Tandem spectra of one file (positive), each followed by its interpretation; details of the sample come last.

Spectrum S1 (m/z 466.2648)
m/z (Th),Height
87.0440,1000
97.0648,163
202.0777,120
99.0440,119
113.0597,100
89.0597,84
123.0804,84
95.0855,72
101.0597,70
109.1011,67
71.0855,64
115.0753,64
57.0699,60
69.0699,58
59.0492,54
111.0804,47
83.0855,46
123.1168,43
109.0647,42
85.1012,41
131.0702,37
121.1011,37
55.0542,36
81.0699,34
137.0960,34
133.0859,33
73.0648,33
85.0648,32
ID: Ion C21H40NO10+, likely [M+NH4]+ of C21H36O10; structure open. Estimated probability 0.73. Eluted at 668 s.
Peak assignments: 57.0699 = C4H9+ | 59.0492 = C3H7O+ | 69.0699 = C5H9+ | 71.0855 = C5H11+ | 83.0855 = C6H11+ | 85.1012 = C6H13+ | 87.0440 = C4H7O2+ | 89.0597 = C4H9O2+ | 95.0855 = C7H11+ | 97.0648 = C6H9O+ | 99.0440 = C5H7O2+ | 101.0597 = C5H9O2+ | 109.0647 = C7H9O+ | 109.1011 = C8H13+ | 111.0804 = C7H11O+ | 113.0597 = C6H9O2+ | 115.0753 = C6H11O2+

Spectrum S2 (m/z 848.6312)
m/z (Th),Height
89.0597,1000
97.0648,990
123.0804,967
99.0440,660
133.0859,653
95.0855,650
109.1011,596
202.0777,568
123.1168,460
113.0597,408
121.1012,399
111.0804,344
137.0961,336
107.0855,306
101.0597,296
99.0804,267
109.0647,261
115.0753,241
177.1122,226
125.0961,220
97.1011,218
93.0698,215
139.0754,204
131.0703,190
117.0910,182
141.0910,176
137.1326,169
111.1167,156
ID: By mass alone: 141.0910 C8H13O2+, 139.0754 C8H11O2+, 137.1326 C10H17+, 133.0859 C6H13O3+, 131.0703 C6H11O3+, 117.0910 C6H13O2+, 115.0753 C6H11O2+, 113.0597 C6H9O2+, 111.1167 C8H15+, 111.0804 C7H11O+, 109.1011 C8H13+, 109.0647 C7H9O+, 107.0855 C8H11+, 101.0597 C5H9O2+, 99.0804 C6H11O+, 99.0440 C5H7O2+, 97.1011 C7H13+, 97.0648 C6H9O+, 95.0855 C7H11+, 93.0698 C7H9+, 89.0597 C4H9O2+. Commonly read as 133.0859 (polyethylene glycol unit), 89.0597 (polyethylene glycol unit), though other structures fit. Eluted at 670 s.

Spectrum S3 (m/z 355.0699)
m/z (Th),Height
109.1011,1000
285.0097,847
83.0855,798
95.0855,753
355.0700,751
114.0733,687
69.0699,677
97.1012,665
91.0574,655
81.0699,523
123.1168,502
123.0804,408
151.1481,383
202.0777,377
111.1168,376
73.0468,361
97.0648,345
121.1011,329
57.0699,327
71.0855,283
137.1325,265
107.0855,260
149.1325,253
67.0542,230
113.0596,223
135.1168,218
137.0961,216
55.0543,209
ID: By mass alone: 151.1481 C11H19+, 149.1325 C11H17+, 137.1325 C10H17+, 135.1168 C10H15+, 113.0596 C6H9O2+, 111.1168 C8H15+, 109.1011 C8H13+, 107.0855 C8H11+, 97.1012 C7H13+, 97.0648 C6H9O+, 95.0855 C7H11+, 83.0855 C6H11+, 81.0699 C6H9+, 71.0855 C5H11+, 69.0699 C5H9+, 67.0542 C5H7+, 57.0699 C4H9+, 55.0543 C4H7+. Eluted at 671 s.

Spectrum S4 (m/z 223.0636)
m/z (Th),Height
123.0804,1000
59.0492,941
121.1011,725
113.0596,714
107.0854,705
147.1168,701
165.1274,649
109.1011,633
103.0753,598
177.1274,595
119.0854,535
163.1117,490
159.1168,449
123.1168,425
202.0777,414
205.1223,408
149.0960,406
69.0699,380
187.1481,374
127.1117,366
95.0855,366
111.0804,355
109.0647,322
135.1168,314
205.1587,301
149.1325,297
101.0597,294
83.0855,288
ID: By mass alone: 127.1117 C8H15O+, 119.0854 C9H11+, 113.0596 C6H9O2+, 111.0804 C7H11O+, 109.0647 C7H9O+, 107.0854 C8H11+, 103.0753 C5H11O2+, 101.0597 C5H9O2+, 95.0855 C7H11+, 83.0855 C6H11+, 69.0699 C5H9+, 59.0492 C3H7O+. Eluted at 671 s.

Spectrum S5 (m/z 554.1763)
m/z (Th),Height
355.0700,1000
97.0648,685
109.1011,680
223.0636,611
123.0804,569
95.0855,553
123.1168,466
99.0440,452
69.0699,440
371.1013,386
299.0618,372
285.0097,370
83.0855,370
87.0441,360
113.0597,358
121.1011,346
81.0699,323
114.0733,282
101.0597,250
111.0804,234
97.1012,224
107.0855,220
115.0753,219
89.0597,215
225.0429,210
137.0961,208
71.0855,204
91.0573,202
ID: By mass alone: 115.0753 C6H11O2+, 113.0597 C6H9O2+, 111.0804 C7H11O+, 109.1011 C8H13+, 107.0855 C8H11+, 101.0597 C5H9O2+, 99.0440 C5H7O2+, 97.1012 C7H13+, 97.0648 C6H9O+, 95.0855 C7H11+, 89.0597 C4H9O2+, 87.0441 C4H7O2+, 83.0855 C6H11+, 81.0699 C6H9+, 71.0855 C5H11+, 69.0699 C5H9+. Commonly read as 89.0597 (polyethylene glycol unit), though other structures fit. Eluted at 672 s.

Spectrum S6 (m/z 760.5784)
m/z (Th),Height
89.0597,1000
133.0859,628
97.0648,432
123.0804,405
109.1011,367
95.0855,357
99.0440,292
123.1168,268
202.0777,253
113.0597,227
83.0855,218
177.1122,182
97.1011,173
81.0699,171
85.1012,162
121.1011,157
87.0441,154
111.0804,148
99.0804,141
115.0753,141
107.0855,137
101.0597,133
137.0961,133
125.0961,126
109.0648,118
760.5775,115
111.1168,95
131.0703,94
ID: Tentative composition C38H82NO13+. The call may need more than this one scan. Estimated probability 0.63. Eluted at 672 s.
Peak assignments: 81.0699 = C6H9+ | 83.0855 = C6H11+ | 85.1012 = C6H13+ | 87.0441 = C4H7O2+ | 89.0597 = C4H9O2+ | 95.0855 = C7H11+ | 97.0648 = C6H9O+ | 97.1011 = C7H13+ | 99.0440 = C5H7O2+ | 99.0804 = C6H11O+ | 101.0597 = C5H9O2+ | 107.0855 = C8H11+ | 109.0648 = C7H9O+ | 109.1011 = C8H13+ | 111.0804 = C7H11O+ | 111.1168 = C8H15+ | 113.0597 = C6H9O2+ | 115.0753 = C6H11O2+ | 131.0703 = C6H11O3+ | 133.0859 = C6H13O3+ | 177.1122 = C8H17O4+ | 760.5775 = C38H82NO13+ (precursor)
Chance of each structure for C38H78O13 [M+NH4]+: CCCCCCCCCCCCCCOCCOCCOCCOCCOCCOCCOCCOCCOCCOCCOCCOCCO: 0.26 | something else: 0.74

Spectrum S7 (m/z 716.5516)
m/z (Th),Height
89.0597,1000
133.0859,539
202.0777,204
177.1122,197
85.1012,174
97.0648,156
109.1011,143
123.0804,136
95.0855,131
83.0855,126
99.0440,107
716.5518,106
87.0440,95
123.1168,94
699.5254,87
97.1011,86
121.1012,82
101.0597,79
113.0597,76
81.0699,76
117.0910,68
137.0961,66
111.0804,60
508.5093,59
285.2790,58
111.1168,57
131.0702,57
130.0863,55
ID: Ion C36H78NO12+, likely [M+NH4]+ of C36H74O12; structure open. Estimated probability 0.75. Eluted at 673 s.
Peak assignments: 81.0699 = C6H9+ | 83.0855 = C6H11+ | 85.1012 = C6H13+ | 87.0440 = C4H7O2+ | 89.0597 = C4H9O2+ | 95.0855 = C7H11+ | 97.0648 = C6H9O+ | 97.1011 = C7H13+ | 99.0440 = C5H7O2+ | 101.0597 = C5H9O2+ | 109.1011 = C8H13+ | 111.0804 = C7H11O+ | 111.1168 = C8H15+ | 113.0597 = C6H9O2+ | 117.0910 = C6H13O2+ | 131.0702 = C6H11O3+ | 133.0859 = C6H13O3+ | 177.1122 = C8H17O4+ | 285.2790 = C18H37O2+ | 508.5093 = C33H66NO2+ | 699.5254 = C36H75O12+ (loss of NH3) | 716.5518 = C36H78NO12+ (precursor)
Chance of each structure for C36H74O12 [M+NH4]+: CCCCCCCCCCCCCCOCCOCCOCCOCCOCCOCCOCCOCCOCCOCCOCCO: 0.14 | something else: 0.86

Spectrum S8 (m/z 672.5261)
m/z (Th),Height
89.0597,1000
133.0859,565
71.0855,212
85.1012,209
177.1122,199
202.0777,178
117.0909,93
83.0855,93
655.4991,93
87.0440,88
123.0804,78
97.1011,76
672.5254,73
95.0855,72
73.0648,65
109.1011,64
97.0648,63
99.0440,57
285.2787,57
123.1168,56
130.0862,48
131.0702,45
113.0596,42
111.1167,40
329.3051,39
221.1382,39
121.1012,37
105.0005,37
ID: Tentatively CCCCCCCCCCCCCCOCCOCCOCCOCCOCCOCCOCCOCCOCCOCCO or a related isomer (C34H70O11, [M+NH4]+). Class: Organooxygen compounds. Estimated probability 0.55. Eluted at 674 s.
Peak assignments: 71.0855 = C5H11+ | 73.0648 = C4H9O+ | 83.0855 = C6H11+ | 85.1012 = C6H13+ | 87.0440 = C4H7O2+ | 89.0597 = C4H9O2+ | 95.0855 = C7H11+ | 97.0648 = C6H9O+ | 97.1011 = C7H13+ | 99.0440 = C5H7O2+ | 109.1011 = C8H13+ | 111.1167 = C8H15+ | 113.0596 = C6H9O2+ | 117.0909 = C6H13O2+ | 131.0702 = C6H11O3+ | 133.0859 = C6H13O3+ | 177.1122 = C8H17O4+ | 285.2787 = C18H37O2+ | 655.4991 = C34H71O11+ (loss of NH3) | 672.5254 = C34H74NO11+ (precursor)
Chance of each structure for C34H70O11 [M+NH4]+: CCCCCCCCCCCCCCOCCOCCOCCOCCOCCOCCOCCOCCOCCOCCO: 0.55 | something else: 0.45

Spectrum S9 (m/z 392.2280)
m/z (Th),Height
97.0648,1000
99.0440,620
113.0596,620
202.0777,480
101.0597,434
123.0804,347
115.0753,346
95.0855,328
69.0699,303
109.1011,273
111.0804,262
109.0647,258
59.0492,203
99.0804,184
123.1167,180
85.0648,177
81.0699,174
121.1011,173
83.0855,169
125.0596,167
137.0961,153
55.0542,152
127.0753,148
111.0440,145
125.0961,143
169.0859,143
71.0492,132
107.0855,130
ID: Ion C18H34NO8+, likely [M+NH4]+ of C18H30O8; structure open. Estimated probability 0.82. Eluted at 675 s.
Peak assignments: 55.0542 = C4H7+ | 59.0492 = C3H7O+ | 69.0699 = C5H9+ | 71.0492 = C4H7O+ | 81.0699 = C6H9+ | 83.0855 = C6H11+ | 85.0648 = C5H9O+ | 95.0855 = C7H11+ | 97.0648 = C6H9O+ | 99.0440 = C5H7O2+ | 99.0804 = C6H11O+ | 101.0597 = C5H9O2+ | 107.0855 = C8H11+ | 109.0647 = C7H9O+ | 109.1011 = C8H13+ | 111.0440 = C6H7O2+ | 111.0804 = C7H11O+ | 113.0596 = C6H9O2+ | 115.0753 = C6H11O2+ | 125.0596 = C7H9O2+ | 127.0753 = C7H11O2+ | 169.0859 = C9H13O3+

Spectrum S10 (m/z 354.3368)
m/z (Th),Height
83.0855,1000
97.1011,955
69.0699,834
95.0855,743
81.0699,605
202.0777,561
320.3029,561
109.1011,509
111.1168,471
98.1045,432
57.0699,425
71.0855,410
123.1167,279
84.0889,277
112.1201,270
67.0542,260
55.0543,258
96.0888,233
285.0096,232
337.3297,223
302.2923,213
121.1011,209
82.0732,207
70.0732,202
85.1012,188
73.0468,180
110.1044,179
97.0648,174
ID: Tentative composition C22H44NO2+. Estimated probability 0.87. Eluted at 676 s.
Peak assignments: 55.0543 = C4H7+ | 57.0699 = C4H9+ | 67.0542 = C5H7+ | 69.0699 = C5H9+ | 71.0855 = C5H11+ | 81.0699 = C6H9+ | 83.0855 = C6H11+ | 85.1012 = C6H13+ | 95.0855 = C7H11+ | 97.0648 = C6H9O+ | 97.1011 = C7H13+ | 109.1011 = C8H13+ | 111.1168 = C8H15+

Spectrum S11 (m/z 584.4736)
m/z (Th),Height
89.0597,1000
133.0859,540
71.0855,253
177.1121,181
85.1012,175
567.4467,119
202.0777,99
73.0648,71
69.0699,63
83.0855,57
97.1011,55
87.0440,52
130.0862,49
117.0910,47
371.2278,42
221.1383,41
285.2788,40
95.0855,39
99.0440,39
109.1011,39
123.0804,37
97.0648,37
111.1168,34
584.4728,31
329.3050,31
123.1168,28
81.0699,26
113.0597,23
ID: Tentatively CCCCCCCCCCCCCCOCCOCCOCCOCCOCCOCCOCCOCCO or a related isomer (C30H62O9, [M+NH4]+). This scan alone may not settle the call. Estimated probability 0.53. Eluted at 677 s.
Peak assignments: 69.0699 = C5H9+ | 71.0855 = C5H11+ | 73.0648 = C4H9O+ | 83.0855 = C6H11+ | 85.1012 = C6H13+ | 87.0440 = C4H7O2+ | 89.0597 = C4H9O2+ | 97.1011 = C7H13+ | 117.0910 = C6H13O2+ | 133.0859 = C6H13O3+ | 177.1121 = C8H17O4+ | 221.1383 = C10H21O5+ | 371.2278 = C16H35O9+ | 567.4467 = C30H63O9+ (loss of NH3) | 584.4728 = C30H66NO9+ (precursor)
Chance of each structure for C30H62O9 [M+NH4]+: CCCCCCCCCCCCCCOCCOCCOCCOCCOCCOCCOCCOCCO: 0.53 | something else: 0.47

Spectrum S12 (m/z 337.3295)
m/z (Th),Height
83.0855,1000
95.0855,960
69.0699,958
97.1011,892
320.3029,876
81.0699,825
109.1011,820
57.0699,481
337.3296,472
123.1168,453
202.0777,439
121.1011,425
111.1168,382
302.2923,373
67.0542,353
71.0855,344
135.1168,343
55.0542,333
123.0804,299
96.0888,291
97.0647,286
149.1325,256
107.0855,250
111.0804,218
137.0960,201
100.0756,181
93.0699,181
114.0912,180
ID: Precursor loses NH3 to 320.3029, H2O + NH3 to 302.2923. By mass alone: 135.1168 C10H15+, 114.0912 C6H12NO+, 111.1168 C8H15+, 111.0804 C7H11O+, 109.1011 C8H13+, 107.0855 C8H11+, 100.0756 C5H10NO+, 97.1011 C7H13+, 97.0647 C6H9O+, 95.0855 C7H11+, 93.0699 C7H9+, 83.0855 C6H11+, 81.0699 C6H9+, 71.0855 C5H11+, 69.0699 C5H9+, 67.0542 C5H7+, 57.0699 C4H9+, 55.0542 C4H7+. Eluted at 677 s.

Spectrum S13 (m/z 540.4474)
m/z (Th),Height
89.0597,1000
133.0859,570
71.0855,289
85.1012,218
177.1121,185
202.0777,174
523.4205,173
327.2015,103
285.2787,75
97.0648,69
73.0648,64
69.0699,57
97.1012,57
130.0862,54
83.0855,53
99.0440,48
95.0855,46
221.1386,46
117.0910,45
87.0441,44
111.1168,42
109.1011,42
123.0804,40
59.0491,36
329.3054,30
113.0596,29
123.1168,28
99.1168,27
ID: Tentatively CCCCCCCCCCCCCCOCCOCCOCCOCCOCCOCCOCCO or a related isomer (C28H58O8, [M+NH4]+). Estimated probability 0.51. Eluted at 678 s.
Peak assignments: 69.0699 = C5H9+ | 71.0855 = C5H11+ | 73.0648 = C4H9O+ | 83.0855 = C6H11+ | 85.1012 = C6H13+ | 87.0441 = C4H7O2+ | 95.0855 = C7H11+ | 97.0648 = C6H9O+ | 97.1012 = C7H13+ | 99.0440 = C5H7O2+ | 109.1011 = C8H13+ | 111.1168 = C8H15+ | 117.0910 = C6H13O2+ | 285.2787 = C18H37O2+ | 327.2015 = C14H31O8+ | 523.4205 = C28H59O8+ (loss of NH3)
Chance of each structure for C28H58O8 [M+NH4]+: CCCCCCCCCCCCCCOCCOCCOCCOCCOCCOCCOCCO: 0.51 | something else: 0.49

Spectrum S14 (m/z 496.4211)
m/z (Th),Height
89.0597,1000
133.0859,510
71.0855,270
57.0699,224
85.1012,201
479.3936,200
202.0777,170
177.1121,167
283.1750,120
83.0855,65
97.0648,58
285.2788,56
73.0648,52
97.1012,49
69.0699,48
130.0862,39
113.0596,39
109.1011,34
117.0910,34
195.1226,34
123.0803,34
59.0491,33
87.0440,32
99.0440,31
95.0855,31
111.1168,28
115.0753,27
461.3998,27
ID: Tentatively 3,6,9,12,15,18-Hexaoxadotriacontan-1-ol, CCCCCCCCCCCCCCOCCOCCOCCOCCOCCOCCO or a related isomer (C26H54O7, [M+NH4]+). Estimated probability 0.56. Eluted at 679 s.
Peak assignments: 57.0699 = C4H9+ | 69.0699 = C5H9+ | 71.0855 = C5H11+ | 73.0648 = C4H9O+ | 83.0855 = C6H11+ | 85.1012 = C6H13+ | 97.0648 = C6H9O+ | 97.1012 = C7H13+ | 283.1750 = C12H27O7+ | 479.3936 = C26H55O7+ (loss of NH3)
Chance of each structure for C26H54O7 [M+NH4]+: 3,6,9,12,15,18-Hexaoxadotriacontan-1-ol, CCCCCCCCCCCCCCOCCOCCOCCOCCOCCOCCO: 0.56 | something else: 0.44

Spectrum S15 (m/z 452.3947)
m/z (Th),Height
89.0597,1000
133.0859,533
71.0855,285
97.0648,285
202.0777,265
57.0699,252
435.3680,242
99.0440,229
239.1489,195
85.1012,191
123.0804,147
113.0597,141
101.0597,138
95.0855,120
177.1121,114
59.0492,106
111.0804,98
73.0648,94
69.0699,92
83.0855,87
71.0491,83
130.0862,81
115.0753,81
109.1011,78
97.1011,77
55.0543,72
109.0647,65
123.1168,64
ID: Ion C24H54NO6+, likely [M+NH4]+ of C24H50O6; structure open. Estimated probability 0.75. Eluted at 681 s.
Peak assignments: 55.0543 = C4H7+ | 57.0699 = C4H9+ | 59.0492 = C3H7O+ | 69.0699 = C5H9+ | 71.0491 = C4H7O+ | 71.0855 = C5H11+ | 73.0648 = C4H9O+ | 83.0855 = C6H11+ | 85.1012 = C6H13+ | 95.0855 = C7H11+ | 97.0648 = C6H9O+ | 97.1011 = C7H13+ | 99.0440 = C5H7O2+ | 101.0597 = C5H9O2+ | 109.0647 = C7H9O+ | 109.1011 = C8H13+ | 111.0804 = C7H11O+ | 113.0597 = C6H9O2+ | 115.0753 = C6H11O2+ | 239.1489 = C10H23O6+ | 435.3680 = C24H51O6+ (loss of NH3)
Chance of each structure for C24H50O6 [M+NH4]+: CCCCCCCCCCCCCCOCCOCCOCCOCCOCCO: 0.32 | something else: 0.68

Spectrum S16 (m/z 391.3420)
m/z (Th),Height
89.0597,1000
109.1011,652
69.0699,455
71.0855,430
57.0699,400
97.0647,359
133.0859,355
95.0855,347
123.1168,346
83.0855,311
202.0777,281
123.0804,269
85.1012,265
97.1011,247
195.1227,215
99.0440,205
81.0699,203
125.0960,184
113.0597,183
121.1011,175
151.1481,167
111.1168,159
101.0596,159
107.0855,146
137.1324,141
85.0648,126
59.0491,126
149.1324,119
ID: Ion C22H47O5+, likely [M+H]+ of C22H46O5; structure open. Estimated probability 0.79. Eluted at 682 s.
Peak assignments: 57.0699 = C4H9+ | 59.0491 = C3H7O+ | 69.0699 = C5H9+ | 71.0855 = C5H11+ | 81.0699 = C6H9+ | 83.0855 = C6H11+ | 85.0648 = C5H9O+ | 85.1012 = C6H13+ | 95.0855 = C7H11+ | 97.0647 = C6H9O+ | 97.1011 = C7H13+ | 99.0440 = C5H7O2+ | 101.0596 = C5H9O2+ | 107.0855 = C8H11+ | 109.1011 = C8H13+ | 111.1168 = C8H15+ | 113.0597 = C6H9O2+ | 137.1324 = C10H17+ | 149.1324 = C11H17+ | 151.1481 = C11H19+ | 195.1227 = C8H19O5+
Chance of each structure for C22H46O5 [M+H]+: 2-[2-[2-(2-tetradecoxyethoxy)ethoxy]ethoxy]ethanol, CCCCCCCCCCCCCCOCCOCCOCCOCCO: 0.37 | something else: 0.63

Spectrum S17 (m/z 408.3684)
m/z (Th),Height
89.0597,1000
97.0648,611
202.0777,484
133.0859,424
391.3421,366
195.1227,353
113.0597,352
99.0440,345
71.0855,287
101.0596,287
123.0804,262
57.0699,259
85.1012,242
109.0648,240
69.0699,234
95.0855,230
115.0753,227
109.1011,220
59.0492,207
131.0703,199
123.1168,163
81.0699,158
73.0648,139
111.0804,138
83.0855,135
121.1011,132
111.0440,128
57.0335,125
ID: Tentatively 2-[2-[2-(2-tetradecoxyethoxy)ethoxy]ethoxy]ethanol, CCCCCCCCCCCCCCOCCOCCOCCOCCO or a related isomer (C22H46O5, [M+NH4]+). Estimated probability 0.51. Eluted at 682 s.
Peak assignments: 57.0335 = C3H5O+ | 57.0699 = C4H9+ | 59.0492 = C3H7O+ | 69.0699 = C5H9+ | 71.0855 = C5H11+ | 73.0648 = C4H9O+ | 81.0699 = C6H9+ | 83.0855 = C6H11+ | 85.1012 = C6H13+ | 95.0855 = C7H11+ | 97.0648 = C6H9O+ | 99.0440 = C5H7O2+ | 101.0596 = C5H9O2+ | 109.0648 = C7H9O+ | 109.1011 = C8H13+ | 111.0440 = C6H7O2+ | 111.0804 = C7H11O+ | 113.0597 = C6H9O2+ | 115.0753 = C6H11O2+ | 131.0703 = C6H11O3+ | 195.1227 = C8H19O5+ | 391.3421 = C22H47O5+ (loss of NH3)
Chance of each structure for C22H46O5 [M+NH4]+: 2-[2-[2-(2-tetradecoxyethoxy)ethoxy]ethoxy]ethanol, CCCCCCCCCCCCCCOCCOCCOCCOCCO: 0.42 | something else: 0.58

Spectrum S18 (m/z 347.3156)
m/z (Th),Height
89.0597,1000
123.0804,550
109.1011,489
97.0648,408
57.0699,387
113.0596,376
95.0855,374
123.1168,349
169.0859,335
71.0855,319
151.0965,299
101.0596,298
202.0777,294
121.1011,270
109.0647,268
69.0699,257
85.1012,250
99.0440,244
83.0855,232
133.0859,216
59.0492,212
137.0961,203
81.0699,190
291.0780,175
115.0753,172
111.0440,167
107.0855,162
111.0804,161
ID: Ion C20H43O4+, likely [M+H]+ of C20H42O4; structure open. This scan alone may not settle the call. Estimated probability 0.76. Eluted at 683 s.
Peak assignments: 57.0699 = C4H9+ | 59.0492 = C3H7O+ | 69.0699 = C5H9+ | 71.0855 = C5H11+ | 81.0699 = C6H9+ | 83.0855 = C6H11+ | 85.1012 = C6H13+ | 95.0855 = C7H11+ | 97.0648 = C6H9O+ | 99.0440 = C5H7O2+ | 101.0596 = C5H9O2+ | 107.0855 = C8H11+ | 109.0647 = C7H9O+ | 109.1011 = C8H13+ | 111.0804 = C7H11O+ | 113.0596 = C6H9O2+ | 115.0753 = C6H11O2+ | 151.0965 = C6H15O4+

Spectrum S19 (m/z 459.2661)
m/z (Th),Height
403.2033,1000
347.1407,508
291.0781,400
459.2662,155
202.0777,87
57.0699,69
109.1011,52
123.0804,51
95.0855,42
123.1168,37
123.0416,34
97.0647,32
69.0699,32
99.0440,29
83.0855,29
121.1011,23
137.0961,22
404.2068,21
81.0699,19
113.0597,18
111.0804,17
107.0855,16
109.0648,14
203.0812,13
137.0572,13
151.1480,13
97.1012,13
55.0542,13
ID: Tentative composition C27H40O4P+. Estimated probability 0.54. Eluted at 684 s.
Peak assignments: 57.0699 = C4H9+ | 95.0855 = C7H11+ | 109.1011 = C8H13+ | 291.0781 = C15H16O4P+ | 347.1407 = C19H24O4P+ | 403.2033 = C23H32O4P+ (loss of C4H8) | 459.2662 = C27H40O4P+ (precursor)

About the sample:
MS platform: Orbitrap Exploris 120
Sample: run type: blank; method: positive mode, MS2, Orbitrap Exploris 120
Data set: DOM Interlab LCMS Study - Lab 19
